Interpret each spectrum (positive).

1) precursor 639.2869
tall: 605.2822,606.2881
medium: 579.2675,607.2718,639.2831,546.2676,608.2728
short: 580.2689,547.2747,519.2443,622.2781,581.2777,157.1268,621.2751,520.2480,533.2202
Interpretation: Neutral losses: C2H4O2 to 579.2675. Tentative formulas, best first: C36H39N4O7+, score 0.15. RT = 21.9 min

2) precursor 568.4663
tall: 568.4636 [precursor],368.3573 [C23H46NO2+]
medium: 369.3602,123.1178 [C9H15+]
short: 311.2984 [C20H39O2+],328.3259 [C20H42NO2+],394.3724 [C25H48NO2+],370.3628,241.1466,312.3024,102.0921,395.3738
Interpretation: Likely formula C33H61NO6 ([M+H]+, ion C33H62NO6+). RT = 19.5 min.
Ranked candidates for C33H61NO6 [M+H]+: CCCCCCCCCCCCCCCCCC(=O)OCCN1C(C)(C)CC(OC(=O)CCC(=O)O)CC1(C)C (in silico) (22%) | other (78%)

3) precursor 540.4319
tall: 540.4337 [precursor],340.3250 [C21H42NO2+]
medium: 341.3275
short: 123.1188 [C9H15+],283.2695,284.2665,422.4094,117.0920
Interpretation: Likely formula C31H57NO6 ([M+H]+, ion C31H58NO6+). RT = 18.3 min.
Ranked candidates for C31H57NO6 [M+H]+: CCCCCCCCCCCCCCCC(=O)OCCN1C(C)(C)CC(OC(=O)CCC(=O)O)CC1(C)C (in silico) (23%) | other (77%)

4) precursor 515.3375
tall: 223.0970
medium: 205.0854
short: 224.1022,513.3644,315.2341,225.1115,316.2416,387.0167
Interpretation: Tentative formulas, best first: C29H48NaO6+, score 0.10. RT = 24.0 min

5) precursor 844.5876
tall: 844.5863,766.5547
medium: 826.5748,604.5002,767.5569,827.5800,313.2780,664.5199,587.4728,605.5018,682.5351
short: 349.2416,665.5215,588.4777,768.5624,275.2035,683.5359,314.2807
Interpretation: Neutral losses: H2O to 826.5748, C6H10O5 to 682.5351, C6H12O6 to 664.5199. RT = 17.3 min

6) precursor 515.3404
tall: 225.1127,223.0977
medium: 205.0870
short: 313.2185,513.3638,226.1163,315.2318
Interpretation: Tentative formulas, best first: C31H47O6+, score 0.63. The first would be C31H46O6 as [M+H]+. If C31H47O6+: fragment formulas: 315.2318 C21H31O2+, 313.2185 C21H29O2+, 225.1127 C12H17O4+, 223.0977 C12H15O4+, 205.0870 C12H13O3+. RT = 24.0 min

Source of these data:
Species: Desmonostoc sp.
Mass spectrometer: impact
Fraction: BB5
Strain: Cc2 (strain 142)
Study: Fractionation of strain 142 and 5
